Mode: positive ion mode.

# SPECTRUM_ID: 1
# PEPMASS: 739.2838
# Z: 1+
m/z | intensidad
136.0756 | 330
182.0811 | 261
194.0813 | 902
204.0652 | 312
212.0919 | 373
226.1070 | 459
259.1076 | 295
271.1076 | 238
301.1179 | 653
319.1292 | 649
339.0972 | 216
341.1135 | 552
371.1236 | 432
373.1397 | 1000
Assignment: Fragments with one fitting formula: 136.0756 C8H10NO+. Commonly read as 136.0756 (tyrosine immonium), though other structures fit. Tentative formulas, best first: C39H44N2NaO11+ 0.14. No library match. Retention 2.8 min.

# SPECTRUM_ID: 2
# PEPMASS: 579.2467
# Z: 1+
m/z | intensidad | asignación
81.0338 | 14 | 
89.0386 | 12 | 
109.0286 | 11 | 
117.0335 | 32 | 
121.0649 | 24 | 
145.0285 | 213 | C9H5O2+
163.0391 | 251 | C9H7O3+
177.0547 | 1000 | C10H9O3+
195.0651 | 15 | 
205.1226 | 16 | 
223.1330 | 16 | 
307.0809 | 17 | 
321.0969 | 56 | C16H17O7+
339.1080 | 41 | C16H19O8+
Assignment: Tentative composition C29H39O12+. Confidence 0.50. Retention 2.9 min.

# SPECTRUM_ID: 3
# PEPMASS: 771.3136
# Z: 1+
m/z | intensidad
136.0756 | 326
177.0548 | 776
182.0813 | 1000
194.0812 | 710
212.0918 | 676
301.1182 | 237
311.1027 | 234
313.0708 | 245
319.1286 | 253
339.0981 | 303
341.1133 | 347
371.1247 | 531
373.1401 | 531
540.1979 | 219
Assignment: Fragments with one fitting formula: 136.0756 C8H10NO+. Commonly read as 136.0756 (tyrosine immonium), though other structures fit. No confident formula. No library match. Retention 2.7 min.

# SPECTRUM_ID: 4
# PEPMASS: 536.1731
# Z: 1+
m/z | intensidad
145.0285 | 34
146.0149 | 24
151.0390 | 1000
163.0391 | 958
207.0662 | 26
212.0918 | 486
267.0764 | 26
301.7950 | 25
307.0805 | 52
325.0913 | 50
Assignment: Tentative formulas, best first: C20H30N3O14+ 0.26; C23H31NNaO12+ 0.11. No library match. Retention 2.4 min.

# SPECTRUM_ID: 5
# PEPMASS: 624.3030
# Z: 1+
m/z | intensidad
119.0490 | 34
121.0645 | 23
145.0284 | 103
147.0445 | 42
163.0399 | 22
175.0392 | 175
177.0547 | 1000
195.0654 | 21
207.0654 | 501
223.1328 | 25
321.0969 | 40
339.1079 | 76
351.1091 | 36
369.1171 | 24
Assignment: Tentative formulas, best first: C31H46NO12+ 0.58. The first would be C31H42O12 as [M+NH4]+. If C31H46NO12+: fragment formulas: 339.1079 C16H19O8+, 207.0654 C11H11O4+, 177.0547 C10H9O3+, 175.0392 C10H7O3+, 147.0445 C9H7O2+, 145.0284 C9H5O2+. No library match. Retention 2.9 min.

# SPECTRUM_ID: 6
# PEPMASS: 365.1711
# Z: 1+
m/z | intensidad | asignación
122.0597 | 15 | 
151.0629 | 12 | 
152.0708 | 263 | C8H10NO2+
166.0865 | 325 | C9H12NO2+
194.0812 | 1000 | C10H12NO3+
203.1838 | 18 | 
212.0919 | 933 | C10H14NO4+
227.1177 | 16 | 
241.0978 | 41 | 
244.0973 | 13 | 
255.1128 | 268 | C15H15N2O2+
283.1070 | 52 | C16H15N2O3+
301.1178 | 73 | C16H17N2O4+
325.8849 | 12 | 
Assignment: Tentative composition C18H25N2O6+. Confidence 0.84. Retention 2.5 min.

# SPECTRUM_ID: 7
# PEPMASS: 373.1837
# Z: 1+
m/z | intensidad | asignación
106.1325 | 40 | 
136.0755 | 309 | 
137.0597 | 55 | C8H9O2+
172.0398 | 71 | 
185.0425 | 47 | C6H10NaO5+
192.0269 | 242 | 
193.1205 | 79 | C10H18NaO2+
201.0545 | 54 | 
203.0540 | 39 | 
204.0652 | 72 | 
207.0500 | 172 | C7H11O7+
211.1306 | 588 | C10H20NaO3+
341.1101 | 35 | 
373.1825 | 1000 | C16H30NaO8+ precursor
Assignment: Tentative composition C16H30NaO8+. Confidence 0.51. Retention 2.5 min.

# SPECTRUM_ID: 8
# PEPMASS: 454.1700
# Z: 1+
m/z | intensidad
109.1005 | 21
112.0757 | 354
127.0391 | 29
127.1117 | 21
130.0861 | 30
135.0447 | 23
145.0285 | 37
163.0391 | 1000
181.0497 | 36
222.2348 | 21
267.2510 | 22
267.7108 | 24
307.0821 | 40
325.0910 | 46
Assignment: Fragments with one fitting formula: 112.0757 C6H10NO+. Tentative formulas, best first: C21H28NO10+ 0.32. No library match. Retention 2.4 min.

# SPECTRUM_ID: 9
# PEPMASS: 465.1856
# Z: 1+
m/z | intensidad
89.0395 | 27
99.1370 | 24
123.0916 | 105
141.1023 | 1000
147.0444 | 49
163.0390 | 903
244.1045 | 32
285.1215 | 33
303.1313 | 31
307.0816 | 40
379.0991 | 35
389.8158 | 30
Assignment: Fragments with one fitting formula: 141.1023 C7H13N2O+, 123.0916 C7H11N2+. No confident formula. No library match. Retention 2.7 min.

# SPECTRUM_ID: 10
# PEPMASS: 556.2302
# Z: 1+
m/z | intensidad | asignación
110.0966 | 76 | C7H12N+
138.0917 | 172 | C8H12NO+
163.0389 | 166 | C9H7O3+
166.0865 | 640 | C9H12NO2+
175.0393 | 281 | C10H7O3+
204.0656 | 447 | C11H10NO3+
207.0653 | 1000 | C11H11O4+
321.0876 | 150 | C18H13N2O4+
325.1173 | 307 | 
341.1129 | 74 | C18H17N2O5+
353.1135 | 236 | C19H17N2O5+
474.1626 | 102 | C23H26N2O9+•
506.1935 | 79 | C27H28N3O7+
524.2035 | 81 | C27H30N3O8+
Assignment: Tentative composition C28H34N3O9+. Confidence 0.51. Retention 2.7 min.

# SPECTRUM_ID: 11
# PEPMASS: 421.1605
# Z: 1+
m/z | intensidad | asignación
110.0966 | 117 | C7H12N+
136.0756 | 322 | C8H10NO+
138.0915 | 302 | C8H12NO+
154.0500 | 105 | C7H8NO3+
166.0864 | 1000 | C9H12NO2+
241.0970 | 132 | C14H13N2O2+
259.1073 | 89 | C14H15N2O3+
277.1182 | 132 | C14H17N2O4+
287.1024 | 693 | C15H15N2O4+
305.1129 | 727 | C15H17N2O5+
329.1135 | 230 | C17H17N2O5+
339.0986 | 86 | C18H15N2O5+
357.1087 | 975 | C18H17N2O6+
389.1355 | 119 | C19H21N2O7+
Assignment: Likely formula C20H24N2O8 ([M+H]+, ion C20H25N2O8+). Confidence 0.77. Retention 2.8 min.

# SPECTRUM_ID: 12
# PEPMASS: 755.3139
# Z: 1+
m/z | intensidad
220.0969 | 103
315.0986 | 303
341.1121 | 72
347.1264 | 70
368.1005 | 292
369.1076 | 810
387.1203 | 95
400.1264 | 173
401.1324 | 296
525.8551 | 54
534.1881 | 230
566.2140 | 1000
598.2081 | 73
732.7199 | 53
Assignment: Tentative formulas, best first: C37H47N4O13+ 0.08. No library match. Retention 3.0 min.

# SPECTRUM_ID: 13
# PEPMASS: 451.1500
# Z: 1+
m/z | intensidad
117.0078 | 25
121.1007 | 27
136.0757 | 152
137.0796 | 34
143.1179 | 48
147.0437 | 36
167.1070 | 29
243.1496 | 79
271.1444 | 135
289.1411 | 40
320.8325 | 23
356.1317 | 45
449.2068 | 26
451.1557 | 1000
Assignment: Fragments with one fitting formula: 167.1070 C10H15O2+, 143.1179 C7H15N2O+, 136.0757 C8H10NO+, 121.1007 C9H13+. Commonly read as 136.0757 (tyrosine immonium), though other structures fit. No confident formula. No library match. Retention 2.7 min.

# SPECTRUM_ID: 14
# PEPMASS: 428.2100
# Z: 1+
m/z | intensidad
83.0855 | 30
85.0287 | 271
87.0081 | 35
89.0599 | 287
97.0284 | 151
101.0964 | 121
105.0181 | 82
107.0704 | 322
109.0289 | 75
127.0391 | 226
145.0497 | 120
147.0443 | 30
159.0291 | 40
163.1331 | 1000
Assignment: Tentative formulas, best first: C21H34NO6S+ 0.79. If C21H34NO6S+: fragments: 163.1331 C8H19O3+, 145.0497 C6H9O4+, 127.0391 C6H7O3+, 109.0289 C6H5O2+, 107.0704 C4H11O3+, 105.0181 C3H5O4+, 101.0964 C6H13O+, 97.0284 C5H5O2+, 85.0287 C4H5O2+. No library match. Retention 2.6 min.

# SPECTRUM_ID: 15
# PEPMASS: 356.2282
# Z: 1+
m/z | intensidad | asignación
89.0601 | 199 | C4H9O2+
107.0702 | 282 | C4H11O3+
115.0734 | 23 | 
163.1330 | 1000 | C8H19O3+
166.9343 | 27 | 
193.9700 | 23 | 
225.0926 | 28 | 
356.2238 | 29 | 
Assignment: Tentative composition C15H34NO8+. Confidence 0.70. Retention 2.2 min.

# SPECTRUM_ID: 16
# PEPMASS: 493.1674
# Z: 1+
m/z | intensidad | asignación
122.0049 | 29 | 
163.0389 | 210 | C9H7O3+
169.1340 | 188 | 
305.1138 | 31 | 
328.2244 | 36 | 
407.1695 | 57 | C21H27O8+
449.1796 | 351 | C21H30NaO9+
493.1677 | 1000 | C22H30NaO11+ precursor
Assignment: Likely formula C22H30O11 ([M+Na]+, ion C22H30NaO11+). A better scan would help confirm this. Confidence 0.85. Retention 2.6 min.

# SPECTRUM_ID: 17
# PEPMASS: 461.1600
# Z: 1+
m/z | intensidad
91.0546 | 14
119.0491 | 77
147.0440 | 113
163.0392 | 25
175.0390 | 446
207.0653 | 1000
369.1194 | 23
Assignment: Tentative formulas, best first: C27H25O7+ 0.90. The first would be C27H24O7 as [M+H]+. If C27H25O7+: peaks explained: 207.0653 C11H11O4+, 175.0390 C10H7O3+, 147.0440 C9H7O2+, 119.0491 C8H7O+. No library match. Retention 2.3 min.

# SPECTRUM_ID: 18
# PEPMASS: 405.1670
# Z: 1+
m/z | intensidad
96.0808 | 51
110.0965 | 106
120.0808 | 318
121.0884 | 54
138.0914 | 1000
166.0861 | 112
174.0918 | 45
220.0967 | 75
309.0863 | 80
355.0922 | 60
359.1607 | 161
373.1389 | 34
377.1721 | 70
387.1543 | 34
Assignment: Neutral losses: CH2O2 to 359.1607. Tentative formulas, best first: C20H25N2O7+ 0.61. The first would be C20H24N2O7 as [M+H]+. If C20H25N2O7+: fragments: 377.1721 C19H25N2O6+, 359.1607 C19H23N2O5+, 309.0863 C17H13N2O4+, 220.0967 C12H14NO3+, 174.0918 C11H12NO+, 166.0861 C9H12NO2+, 138.0914 C8H12NO+, 120.0808 C8H10N+, 110.0965 C7H12N+, 96.0808 C6H10N+. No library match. Retention 2.5 min.

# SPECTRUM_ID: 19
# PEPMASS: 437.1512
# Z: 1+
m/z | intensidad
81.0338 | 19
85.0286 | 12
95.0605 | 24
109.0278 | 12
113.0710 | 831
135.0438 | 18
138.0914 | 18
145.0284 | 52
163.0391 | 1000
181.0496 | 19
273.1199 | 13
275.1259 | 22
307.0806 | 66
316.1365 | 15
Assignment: Fragments with one fitting formula: 113.0710 C5H9N2O+. Tentative formulas, best first: C15H25N4O11+ 0.17. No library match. Retention 2.5 min.

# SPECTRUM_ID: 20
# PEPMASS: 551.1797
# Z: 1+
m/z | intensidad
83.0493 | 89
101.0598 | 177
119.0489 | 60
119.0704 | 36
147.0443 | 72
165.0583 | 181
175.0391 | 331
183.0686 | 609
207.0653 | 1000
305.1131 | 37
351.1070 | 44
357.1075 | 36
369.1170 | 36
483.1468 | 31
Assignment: Fragments with one fitting formula: 101.0598 C5H9O2+, 83.0493 C5H7O+. No confident formula. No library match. Retention 2.2 min.

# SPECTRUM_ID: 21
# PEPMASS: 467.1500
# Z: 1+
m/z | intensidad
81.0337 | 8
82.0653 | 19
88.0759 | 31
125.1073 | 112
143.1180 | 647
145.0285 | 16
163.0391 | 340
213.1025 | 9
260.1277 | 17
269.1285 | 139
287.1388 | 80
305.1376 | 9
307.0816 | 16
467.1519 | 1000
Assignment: Fragments with one fitting formula: 143.1180 C7H15N2O+, 125.1073 C7H13N2+. Tentative formulas, best first: C17H27N2O13+ 0.31. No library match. Retention 2.5 min.

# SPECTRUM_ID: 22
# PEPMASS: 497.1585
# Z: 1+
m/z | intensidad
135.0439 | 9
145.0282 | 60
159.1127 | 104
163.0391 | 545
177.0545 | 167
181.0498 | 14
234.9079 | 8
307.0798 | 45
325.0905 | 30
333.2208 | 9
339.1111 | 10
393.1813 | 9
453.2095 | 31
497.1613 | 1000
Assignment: Fragments with one fitting formula: 159.1127 C7H15N2O2+. Tentative formulas, best first: C22H29N2O9S+ 0.25. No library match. Retention 2.5 min.

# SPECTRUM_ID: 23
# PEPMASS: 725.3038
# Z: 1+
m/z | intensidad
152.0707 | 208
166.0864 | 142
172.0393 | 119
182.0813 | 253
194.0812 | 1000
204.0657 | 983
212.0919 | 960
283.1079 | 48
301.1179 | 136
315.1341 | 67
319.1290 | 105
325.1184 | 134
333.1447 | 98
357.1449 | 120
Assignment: Fragments with one fitting formula: 152.0707 C8H10NO2+. Tentative formulas, best first: C36H45N4O12+ 0.13. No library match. Retention 2.6 min.

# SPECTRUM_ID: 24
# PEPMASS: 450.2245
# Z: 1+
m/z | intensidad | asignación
108.0807 | 54 | C7H10N+
110.0966 | 62 | C7H12N+
124.0757 | 264 | C7H10NO+
138.0913 | 131 | C8H12NO+
152.0707 | 65 | C8H10NO2+
154.0863 | 437 | C8H12NO2+
160.0392 | 82 | C9H6NO2+
166.0865 | 544 | C9H12NO2+
220.0607 | 427 | C11H10NO4+
271.1457 | 58 | 
289.1551 | 211 | C16H21N2O3+
313.1170 | 81 | 
317.1496 | 1000 | C17H21N2O4+
373.1397 | 669 | C19H21N2O6+
Assignment: Tentative composition C22H32N3O7+. Confidence 0.68. Retention 2.6 min.

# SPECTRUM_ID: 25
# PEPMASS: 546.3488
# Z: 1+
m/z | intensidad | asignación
85.0285 | 66 | C4H5O2+
99.0804 | 29 | 
115.0757 | 82 | C6H11O2+
117.0910 | 1000 | C6H13O2+
163.0391 | 881 | C9H7O3+
164.0427 | 360 | 
175.1328 | 380 | C9H19O3+
193.1422 | 28 | 
203.1066 | 30 | 
204.1099 | 29 | 
207.0652 | 42 | C11H11O4+
233.1739 | 172 | C12H25O4+
367.2690 | 525 | C18H39O7+
447.3466 | 41 | 
Assignment: Likely formula C24H48O12 ([M+NH4]+, ion C24H52NO12+). A better scan would help confirm this. Confidence 0.89. Retention 2.8 min.
Ranked candidates for C24H48O12 [M+NH4]+: CC(CO)OCC(C)OCC(C)OCC(C)OCC(C)OCC(C)OC1OC(CO)C(O)C(O)C1O (in silico), p=0.07 | CC(O)COC(C)COC(C)COC(C)COC(C)COC(C)COC1OC(CO)C(O)C(O)C1O (in silico), p=0.06 | something else, p=0.87

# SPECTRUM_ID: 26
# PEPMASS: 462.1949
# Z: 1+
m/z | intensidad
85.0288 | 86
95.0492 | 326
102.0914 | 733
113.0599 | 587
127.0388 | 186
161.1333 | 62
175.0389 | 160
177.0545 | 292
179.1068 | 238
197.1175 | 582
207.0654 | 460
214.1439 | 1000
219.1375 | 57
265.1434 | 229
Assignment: Tentative formulas, best first: C18H33NNaO11+ 0.50; C24H32NO6S+ 0.49. The first would be C18H33NO11 as [M+Na]+. If C18H33NNaO11+: fragments: 265.1434 C15H21O4+, 219.1375 C14H19O2+, 214.1439 C11H20NO3+, 207.0654 C11H11O4+, 197.1175 C11H17O3+, 179.1068 C11H15O2+, 177.0545 C10H9O3+, 175.0389 C10H7O3+, 161.1333 C12H17+, 127.0388 C6H7O3+, 113.0599 C6H9O2+, 102.0914 C5H12NO+, 95.0492 C6H7O+, 85.0288 C4H5O2+. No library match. Retention 2.5 min.

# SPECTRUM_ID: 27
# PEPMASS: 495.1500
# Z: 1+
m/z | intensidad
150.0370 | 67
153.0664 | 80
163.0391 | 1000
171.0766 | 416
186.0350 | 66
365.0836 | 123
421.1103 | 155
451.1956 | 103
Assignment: Fragments with one fitting formula: 171.0766 C7H11N2O3+, 153.0664 C7H9N2O2+. No confident formula. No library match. Retention 2.3 min.

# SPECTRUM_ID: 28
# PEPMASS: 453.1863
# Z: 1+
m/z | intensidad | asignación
163.0390 | 1000 | C9H7O3+
206.0814 | 417 | C11H12NO3+
221.1046 | 288 | C12H15NO3+•
222.1131 | 625 | C12H16NO3+
245.0921 | 352 | C13H13N2O3+
252.1224 | 80 | C13H18NO4+
254.1390 | 709 | C13H20NO4+
273.0875 | 135 | C14H13N2O4+
297.0870 | 688 | 
301.1172 | 592 | 
325.0836 | 249 | 
329.1139 | 384 | 
357.1080 | 470 | C18H17N2O6+
389.1349 | 685 | C19H21N2O7+
Assignment: Tentative composition C21H29N2O9+. Confidence 0.59. Retention 2.5 min.

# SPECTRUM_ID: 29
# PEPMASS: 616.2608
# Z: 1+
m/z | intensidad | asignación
93.0336 | 79 | C6H5O+
106.0416 | 39 | 
121.0650 | 110 | C8H9O+
125.0594 | 28 | 
133.0650 | 68 | C9H9O+
149.0600 | 321 | C9H9O2+
153.0908 | 107 | C9H13O2+
161.0599 | 263 | C10H9O2+
177.0547 | 287 | C10H9O3+
181.0858 | 247 | C10H13O3+
191.0705 | 245 | C11H11O3+
193.0860 | 221 | C11H13O3+
209.0809 | 1000 | C11H13O4+
544.4199 | 25 | 
Assignment: Tentatively COc1cc(C=CCO)cc(OC)c1OC(CO)C(O)c1cc(OC)c(OC2OC(CO)C(O)C(O)C2O)c(OC)c1 or a related isomer (C28H38O14, [M+NH4]+). Likely class: Lignan glycosides. Confidence 0.52. Retention 2.3 min.
Ranked candidates for C28H38O14 [M+NH4]+: COc1cc(C=CCO)cc(OC)c1OC(CO)C(O)c1cc(OC)c(OC2OC(CO)C(O)C(O)C2O)c(OC)c1, p=0.11 | COc1cc(C(O)C(COC2OC(CO)C(O)C(O)C2O)Oc2c(OC)cc(C=CCO)cc2OC)cc(OC)c1O, p=0.09 | COc1cc(C(O)C(CO)Oc2c(OC)cc(C=CCOC3OC(CO)C(O)C(O)C3O)cc2OC)cc(OC)c1O, p=0.04 | COc1cc(C(O)C(COC2C(O)OC(CO)C(O)C2O)Oc2c(OC)cc(C=CCO)cc2OC)cc(OC)c1O, p=0.03 | something else, p=0.73

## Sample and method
Organism or sample type: Cucumis melo
Instrument: q-exactive
Sample metadata: time: 45 days plant; material: leaf; treatment: seed bacterization with Bacillus subtilis 3610
Dataset: Bacterized plants 2 - control and 3610
